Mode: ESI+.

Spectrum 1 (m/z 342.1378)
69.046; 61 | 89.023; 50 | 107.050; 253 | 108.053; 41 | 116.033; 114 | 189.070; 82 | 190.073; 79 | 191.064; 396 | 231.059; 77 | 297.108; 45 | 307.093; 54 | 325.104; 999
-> Small ions: 116.033 C4H6NO3+, 89.023 C3H5O3+, 69.046 C3H5N2+. Formula: undetermined. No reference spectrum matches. The spectrum may be mixed. Eluted at 317 s.

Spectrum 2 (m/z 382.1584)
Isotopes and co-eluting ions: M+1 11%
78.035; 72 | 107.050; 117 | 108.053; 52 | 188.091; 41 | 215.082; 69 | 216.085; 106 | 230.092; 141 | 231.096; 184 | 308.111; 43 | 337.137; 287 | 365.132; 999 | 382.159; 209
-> Mass differences fit NH3 to 365.132, CH3NO to 337.137. Small ions: 78.035 C5H4N+. Formula candidates: C15H25N3NaO7+ 0.22. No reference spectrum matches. Eluted at 314 s.

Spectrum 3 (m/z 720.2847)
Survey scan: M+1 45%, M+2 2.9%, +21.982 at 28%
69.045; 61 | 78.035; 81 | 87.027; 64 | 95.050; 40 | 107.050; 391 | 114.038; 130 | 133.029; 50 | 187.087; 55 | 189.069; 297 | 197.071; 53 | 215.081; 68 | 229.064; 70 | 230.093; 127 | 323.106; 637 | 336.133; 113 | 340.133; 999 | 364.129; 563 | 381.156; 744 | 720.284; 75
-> Ion formula probably C32H46N7O8S2+. This ion alone may not settle the call. Estimated probability 0.84. Eluted at 317 s.
Peak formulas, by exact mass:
- m/z 720.284 precursor
- m/z 187.087 C11H11N2O+
- m/z 114.038 C5H8NS+
- m/z 107.050 C7H7O+
- m/z 95.050 C6H7O+
- m/z 87.027 C4H7S+
- m/z 78.035 C5H4N+
- m/z 69.045 C3H5N2+

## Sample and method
Sample origin: Homo sapiens
Acquired on: Thermo Q Exactive HF hybrid Orbitrap
Preparation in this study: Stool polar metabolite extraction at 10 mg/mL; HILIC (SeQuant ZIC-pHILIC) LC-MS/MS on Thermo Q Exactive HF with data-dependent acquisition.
Time: infancy
Material: feces
Clinical group: not peanut allergic (tolerant)
Run details: chromatography: HILIC; SeQuant ZIC-pHILIC (150 x 2.1 mm,5um); allergic infant: Tolerant infant
Study: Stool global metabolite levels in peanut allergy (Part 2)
